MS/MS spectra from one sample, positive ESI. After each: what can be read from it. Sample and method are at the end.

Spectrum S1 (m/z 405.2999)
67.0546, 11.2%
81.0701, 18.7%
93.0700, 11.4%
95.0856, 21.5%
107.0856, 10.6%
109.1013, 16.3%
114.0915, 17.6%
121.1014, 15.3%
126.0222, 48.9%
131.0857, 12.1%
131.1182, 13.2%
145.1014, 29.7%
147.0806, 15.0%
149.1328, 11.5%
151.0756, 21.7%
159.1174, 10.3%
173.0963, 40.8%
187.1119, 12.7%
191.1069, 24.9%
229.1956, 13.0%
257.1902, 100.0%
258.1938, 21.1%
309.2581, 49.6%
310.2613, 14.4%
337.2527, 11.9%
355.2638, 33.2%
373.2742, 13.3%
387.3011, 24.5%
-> Mass differences fit CH4O to 373.2742. Tentatively methyl (3alpha)-3-hydroxy-12-oxocholan-24-oate, COC(=O)CCC(C)C1CCC2C3CCC4CC(O)CCC4(C)C3CC(=O)C12C or a related isomer (C25H40O4, [M+H]+). Observed at 5.4 min.

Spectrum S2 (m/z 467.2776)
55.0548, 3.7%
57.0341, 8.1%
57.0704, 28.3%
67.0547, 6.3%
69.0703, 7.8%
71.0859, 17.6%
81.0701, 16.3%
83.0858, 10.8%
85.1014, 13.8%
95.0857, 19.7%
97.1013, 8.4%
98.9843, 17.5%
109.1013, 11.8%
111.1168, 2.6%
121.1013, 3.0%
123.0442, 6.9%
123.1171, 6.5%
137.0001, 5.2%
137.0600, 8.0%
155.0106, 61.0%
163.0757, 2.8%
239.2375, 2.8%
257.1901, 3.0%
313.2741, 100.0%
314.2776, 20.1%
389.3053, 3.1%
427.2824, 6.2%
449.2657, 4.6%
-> Ion formula probably C22H44O8P+. Class: Glycerophospholipids. Observed at 5.4 min.

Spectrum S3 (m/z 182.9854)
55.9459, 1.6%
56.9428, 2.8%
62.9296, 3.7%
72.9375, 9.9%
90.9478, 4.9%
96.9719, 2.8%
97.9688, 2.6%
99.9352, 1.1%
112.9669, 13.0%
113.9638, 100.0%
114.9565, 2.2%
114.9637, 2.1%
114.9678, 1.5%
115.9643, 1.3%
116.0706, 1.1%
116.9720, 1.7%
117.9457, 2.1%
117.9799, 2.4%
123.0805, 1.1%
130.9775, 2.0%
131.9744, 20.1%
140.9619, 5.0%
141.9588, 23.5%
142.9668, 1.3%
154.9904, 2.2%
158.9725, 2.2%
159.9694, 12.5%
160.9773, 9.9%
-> Likely inorganic or metal-containing ion. Observed at 5.2 min.

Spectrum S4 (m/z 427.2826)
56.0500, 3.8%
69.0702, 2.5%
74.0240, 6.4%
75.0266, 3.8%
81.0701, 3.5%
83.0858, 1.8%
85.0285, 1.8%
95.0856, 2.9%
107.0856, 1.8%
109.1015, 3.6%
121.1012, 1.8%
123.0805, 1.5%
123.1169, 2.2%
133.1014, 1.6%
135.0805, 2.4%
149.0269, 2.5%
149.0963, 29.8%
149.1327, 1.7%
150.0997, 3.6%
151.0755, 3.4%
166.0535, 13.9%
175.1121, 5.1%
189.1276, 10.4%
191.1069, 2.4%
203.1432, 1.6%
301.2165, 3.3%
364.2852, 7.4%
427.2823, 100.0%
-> Likely formula C25H40O4 ([M+Na]+, ion C25H40NaO4+). A better scan would help confirm this. Observed at 5.4 min.

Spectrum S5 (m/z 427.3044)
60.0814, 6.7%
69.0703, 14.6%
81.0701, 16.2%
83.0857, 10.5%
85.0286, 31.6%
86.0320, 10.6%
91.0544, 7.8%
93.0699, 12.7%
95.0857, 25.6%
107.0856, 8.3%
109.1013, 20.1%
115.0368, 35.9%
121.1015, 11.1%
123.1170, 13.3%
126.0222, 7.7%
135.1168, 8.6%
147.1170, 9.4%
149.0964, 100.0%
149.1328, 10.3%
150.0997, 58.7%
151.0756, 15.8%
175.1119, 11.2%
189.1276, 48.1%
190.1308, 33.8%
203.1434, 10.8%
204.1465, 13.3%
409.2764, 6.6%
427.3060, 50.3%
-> Likely formula C22H44O6 ([M+Na]+, ion C22H44NaO6+). A better scan would help confirm this. Observed at 5.2 min.

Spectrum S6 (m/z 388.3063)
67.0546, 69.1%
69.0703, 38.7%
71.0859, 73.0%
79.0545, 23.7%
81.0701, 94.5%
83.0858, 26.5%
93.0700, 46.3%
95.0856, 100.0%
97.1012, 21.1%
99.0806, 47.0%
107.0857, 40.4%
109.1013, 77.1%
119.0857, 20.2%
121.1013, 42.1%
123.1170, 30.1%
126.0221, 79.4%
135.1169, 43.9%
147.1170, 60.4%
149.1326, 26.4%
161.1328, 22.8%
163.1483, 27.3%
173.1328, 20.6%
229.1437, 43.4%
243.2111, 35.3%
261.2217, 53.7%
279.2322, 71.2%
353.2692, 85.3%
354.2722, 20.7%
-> Mass differences fit H2O + NH3 to 353.2692. Likely formula C21H38O5 ([M+NH4]+, ion C21H42NO5+). Observed at 5.3 min.

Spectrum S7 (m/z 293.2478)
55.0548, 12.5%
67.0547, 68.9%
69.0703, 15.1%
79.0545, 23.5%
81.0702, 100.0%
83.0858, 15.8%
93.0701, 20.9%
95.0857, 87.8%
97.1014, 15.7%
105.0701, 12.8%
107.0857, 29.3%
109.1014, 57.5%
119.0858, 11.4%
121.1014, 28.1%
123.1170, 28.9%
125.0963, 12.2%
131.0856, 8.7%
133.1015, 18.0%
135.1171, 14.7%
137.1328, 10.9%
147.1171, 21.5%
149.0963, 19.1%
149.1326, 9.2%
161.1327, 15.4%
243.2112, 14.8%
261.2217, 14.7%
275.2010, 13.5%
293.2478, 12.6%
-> Mass differences fit CH4O to 261.2217. A weak lead: FA 18:3 methyl ester, C19H32O2, [M+H]+. Observed at 5.2 min.

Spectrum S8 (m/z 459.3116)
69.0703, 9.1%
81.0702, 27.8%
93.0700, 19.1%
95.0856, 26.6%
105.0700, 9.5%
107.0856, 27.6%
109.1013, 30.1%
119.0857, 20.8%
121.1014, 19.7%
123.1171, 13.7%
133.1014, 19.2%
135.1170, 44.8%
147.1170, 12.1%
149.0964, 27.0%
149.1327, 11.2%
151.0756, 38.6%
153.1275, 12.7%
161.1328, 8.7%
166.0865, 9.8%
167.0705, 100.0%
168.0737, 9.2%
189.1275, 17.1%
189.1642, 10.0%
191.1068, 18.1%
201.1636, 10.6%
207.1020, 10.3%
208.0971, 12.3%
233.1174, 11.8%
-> Likely formula C28H42O5 ([M+H]+, ion C28H43O5+). Class: Prenol lipids. Observed at 5.3 min.

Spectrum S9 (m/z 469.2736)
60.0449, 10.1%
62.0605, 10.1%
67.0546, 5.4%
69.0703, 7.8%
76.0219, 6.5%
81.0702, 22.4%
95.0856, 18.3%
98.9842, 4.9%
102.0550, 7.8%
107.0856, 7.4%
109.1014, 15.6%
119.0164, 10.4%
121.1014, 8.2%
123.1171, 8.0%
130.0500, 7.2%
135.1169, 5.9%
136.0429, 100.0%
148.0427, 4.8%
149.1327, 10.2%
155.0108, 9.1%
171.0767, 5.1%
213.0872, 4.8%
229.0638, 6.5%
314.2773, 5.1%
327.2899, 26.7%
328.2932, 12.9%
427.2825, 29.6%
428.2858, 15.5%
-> Likely formula C24H40N2O5S ([M+H]+, ion C24H41N2O5S+). Observed at 5.3 min.
Candidates for C24H40N2O5S [M+H]+, with the chance of each: COC(=O)C(CSCC=C(C)CCC=C(C)CCC=C(C)C)NC(=O)C(CO)NC(C)=O (in silico) (0.17); not listed (0.83)

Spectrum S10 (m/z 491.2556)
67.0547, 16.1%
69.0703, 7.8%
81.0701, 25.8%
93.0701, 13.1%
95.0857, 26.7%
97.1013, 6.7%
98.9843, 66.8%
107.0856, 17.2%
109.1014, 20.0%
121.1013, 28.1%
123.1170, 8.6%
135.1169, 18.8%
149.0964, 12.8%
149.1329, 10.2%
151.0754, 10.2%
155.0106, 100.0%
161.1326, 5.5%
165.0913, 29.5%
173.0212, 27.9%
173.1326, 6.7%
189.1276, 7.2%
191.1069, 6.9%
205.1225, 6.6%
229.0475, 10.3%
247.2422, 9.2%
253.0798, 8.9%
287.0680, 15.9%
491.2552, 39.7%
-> Likely formula C24H40N2O5S ([M+Na]+, ion C24H40N2NaO5S+). Another ion of the same compound would help confirm this. Observed at 5.3 min.

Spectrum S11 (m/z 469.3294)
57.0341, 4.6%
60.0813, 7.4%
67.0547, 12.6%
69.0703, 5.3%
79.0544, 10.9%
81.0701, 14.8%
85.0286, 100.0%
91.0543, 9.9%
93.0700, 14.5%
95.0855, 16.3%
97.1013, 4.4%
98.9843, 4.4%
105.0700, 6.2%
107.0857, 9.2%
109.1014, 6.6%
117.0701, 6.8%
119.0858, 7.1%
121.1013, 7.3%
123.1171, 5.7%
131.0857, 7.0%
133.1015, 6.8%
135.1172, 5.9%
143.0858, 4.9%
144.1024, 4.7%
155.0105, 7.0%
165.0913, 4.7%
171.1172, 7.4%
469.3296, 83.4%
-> Fragments with one fitting formula: 107.0857 C8H11+, 95.0855 C7H11+, 93.0700 C7H9+, 91.0543 C7H7+, 85.0286 C4H5O2+, 81.0701 C6H9+, 79.0544 C6H7+, 67.0547 C5H7+. Candidate ion formulas, none certain: C23H50O7P+ (96% of fragment height). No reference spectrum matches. Observed at 5.2 min.

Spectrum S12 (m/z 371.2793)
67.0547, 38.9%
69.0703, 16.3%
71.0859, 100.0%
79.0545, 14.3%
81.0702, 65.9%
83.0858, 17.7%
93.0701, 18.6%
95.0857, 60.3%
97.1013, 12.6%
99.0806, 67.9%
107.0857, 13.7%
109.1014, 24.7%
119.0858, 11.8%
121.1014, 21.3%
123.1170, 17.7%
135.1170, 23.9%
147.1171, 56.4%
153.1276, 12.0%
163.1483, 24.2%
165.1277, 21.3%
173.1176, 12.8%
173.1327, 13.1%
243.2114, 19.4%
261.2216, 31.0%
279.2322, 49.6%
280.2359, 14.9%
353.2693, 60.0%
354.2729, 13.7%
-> Mass differences fit H2O to 353.2693. Probably MG 18:2;O, C21H38O5, as [M+H]+. Observed at 5.2 min.

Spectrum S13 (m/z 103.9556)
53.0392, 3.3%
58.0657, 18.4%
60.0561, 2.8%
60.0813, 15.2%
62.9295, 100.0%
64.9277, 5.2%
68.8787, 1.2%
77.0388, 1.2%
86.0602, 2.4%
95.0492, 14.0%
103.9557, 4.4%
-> No formula scored well. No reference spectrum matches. Observed at 5.2 min.

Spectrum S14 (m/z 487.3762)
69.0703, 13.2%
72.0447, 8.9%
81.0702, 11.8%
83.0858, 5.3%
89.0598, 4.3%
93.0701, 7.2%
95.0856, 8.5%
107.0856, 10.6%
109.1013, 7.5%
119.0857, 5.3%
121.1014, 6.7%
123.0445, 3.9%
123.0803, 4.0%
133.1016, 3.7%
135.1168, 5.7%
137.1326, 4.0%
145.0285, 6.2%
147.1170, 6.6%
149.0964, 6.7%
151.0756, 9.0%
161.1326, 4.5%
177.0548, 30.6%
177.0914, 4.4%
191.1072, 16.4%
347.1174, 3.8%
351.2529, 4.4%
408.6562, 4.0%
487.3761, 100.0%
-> Fragments with one fitting formula: 151.0756 C9H11O2+, 109.1013 C8H13+, 107.0856 C8H11+, 95.0856 C7H11+, 93.0701 C7H9+, 81.0702 C6H9+, 72.0447 C3H6NO+, 69.0703 C5H9+. No formula scored well. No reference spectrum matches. Observed at 5.2 min.

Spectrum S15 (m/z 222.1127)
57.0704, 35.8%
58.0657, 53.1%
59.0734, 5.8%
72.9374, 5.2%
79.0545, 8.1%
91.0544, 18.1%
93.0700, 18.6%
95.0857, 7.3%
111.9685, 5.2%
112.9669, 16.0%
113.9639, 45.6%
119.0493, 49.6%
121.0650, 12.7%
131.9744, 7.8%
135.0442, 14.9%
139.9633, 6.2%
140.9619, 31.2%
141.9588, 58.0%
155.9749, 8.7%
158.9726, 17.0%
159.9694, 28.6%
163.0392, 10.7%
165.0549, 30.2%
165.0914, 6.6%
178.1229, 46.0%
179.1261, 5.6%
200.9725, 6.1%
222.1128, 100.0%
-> Mass differences fit CO2 to 178.1229, C3H9N to 163.0392, C5H7NO3 to 93.0700. Ion formula probably C12H16NO3+. Observed at 5.2 min.

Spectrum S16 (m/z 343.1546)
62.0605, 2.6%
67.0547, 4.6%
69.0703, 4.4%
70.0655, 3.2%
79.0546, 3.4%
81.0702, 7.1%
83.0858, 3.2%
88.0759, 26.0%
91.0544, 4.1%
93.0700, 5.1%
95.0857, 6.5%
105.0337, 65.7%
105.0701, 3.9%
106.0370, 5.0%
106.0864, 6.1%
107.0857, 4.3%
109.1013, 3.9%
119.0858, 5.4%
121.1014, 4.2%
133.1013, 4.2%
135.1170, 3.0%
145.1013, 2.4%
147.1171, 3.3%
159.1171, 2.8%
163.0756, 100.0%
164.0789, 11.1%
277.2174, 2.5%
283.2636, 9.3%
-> Tentatively Di(propylene glycol) dibenzoate, CC(COCC(C)OC(=O)c1ccccc1)OC(=O)c1ccccc1 (C20H22O5, [M+H]+). Observed at 5.3 min.
Candidates for C20H22O5 [M+H]+, with the chance of each: Di(propylene glycol) dibenzoate, CC(COCC(C)OC(=O)c1ccccc1)OC(=O)c1ccccc1 (0.55); 2-(2-benzoyloxypropoxy)propyl benzoate, CC(COC(=O)c1ccccc1)OCC(C)OC(=O)c1ccccc1 (0.11); 3-(3-benzoyloxypropoxy)propyl benzoate, O=C(OCCCOCCCOC(=O)c1ccccc1)c1ccccc1 (0.10); 2-(1-benzoyloxypropan-2-yloxy)propyl benzoate, CC(COC(=O)c1ccccc1)OC(C)COC(=O)c1ccccc1 (0.09); not listed (0.15)

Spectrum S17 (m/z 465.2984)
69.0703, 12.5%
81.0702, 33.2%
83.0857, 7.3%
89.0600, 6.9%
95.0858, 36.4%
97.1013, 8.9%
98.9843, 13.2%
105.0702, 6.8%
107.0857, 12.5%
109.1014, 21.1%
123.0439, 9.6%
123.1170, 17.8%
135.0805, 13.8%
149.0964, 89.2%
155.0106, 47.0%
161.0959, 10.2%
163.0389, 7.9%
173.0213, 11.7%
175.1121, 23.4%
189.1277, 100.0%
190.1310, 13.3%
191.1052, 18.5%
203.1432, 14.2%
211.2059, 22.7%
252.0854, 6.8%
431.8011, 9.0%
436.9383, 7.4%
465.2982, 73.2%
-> Fragments with one fitting formula: 149.0964 C10H13O+, 135.0805 C9H11O+, 123.1170 C9H15+, 109.1014 C8H13+, 107.0857 C8H11+, 95.0858 C7H11+, 81.0702 C6H9+, 69.0703 C5H9+. Candidate ion formulas, none certain: C23H46O7P+ (89% of fragment height); C28H42NaO4+ (89% of fragment height). If right, neutral C23H45O7P, [M+H]+. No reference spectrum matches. Observed at 5.2 min.

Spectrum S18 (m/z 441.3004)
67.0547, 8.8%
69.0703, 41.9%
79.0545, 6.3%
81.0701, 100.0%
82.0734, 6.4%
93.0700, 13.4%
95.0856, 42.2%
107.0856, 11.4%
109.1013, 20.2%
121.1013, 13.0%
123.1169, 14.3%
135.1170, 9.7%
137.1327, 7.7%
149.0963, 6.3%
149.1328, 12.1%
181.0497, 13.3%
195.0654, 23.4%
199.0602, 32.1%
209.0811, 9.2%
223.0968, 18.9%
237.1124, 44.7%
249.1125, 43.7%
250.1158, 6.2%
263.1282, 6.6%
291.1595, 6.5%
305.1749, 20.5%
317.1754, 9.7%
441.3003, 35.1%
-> Likely formula C28H40O4 ([M+H]+, ion C28H41O4+). Observed at 5.3 min.
Candidates for C28H40O4 [M+H]+, with the chance of each: CC(C)=CCCC(C)=CCC1(CC=C(C)C)C(=O)C(CC=C(C)C)=C(O)C(C(=O)O)=C1C (0.05); CC(=O)C1=C(O)C2(CC=C(C)C)CC(CC=C(C)C)C(C)(C)C(CC=C(C)C)(C1=O)C2=O (0.04); CC(C)=CCC(=O)C1=C(O)C2(C)CC(CC=C(C)C)C(C)(C)C(CC=C(C)C)(C1=O)C2=O (0.04); CC(=O)c1c(O)cc(OCC=C(C)CCC=C(C)C)c(CC=C(C)CCC=C(C)C)c1O (0.03); not listed (0.84)

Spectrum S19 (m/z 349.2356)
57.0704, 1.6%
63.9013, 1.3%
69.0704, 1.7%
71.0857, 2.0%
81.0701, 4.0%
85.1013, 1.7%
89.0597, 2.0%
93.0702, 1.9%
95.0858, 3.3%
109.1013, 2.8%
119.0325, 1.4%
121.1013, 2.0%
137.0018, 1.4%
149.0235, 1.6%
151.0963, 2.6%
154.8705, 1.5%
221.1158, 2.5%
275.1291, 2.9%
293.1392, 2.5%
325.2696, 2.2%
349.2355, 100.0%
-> Ion formula probably C19H34NaO4+. A better scan would help confirm this. Observed at 5.3 min.

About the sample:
Source: Mus musculus
Instrument: Q Exactive
Material: feces
Method: C18 positive mode DDA Q Exactive
Title: Maternal Infant Mouse Antibiotics
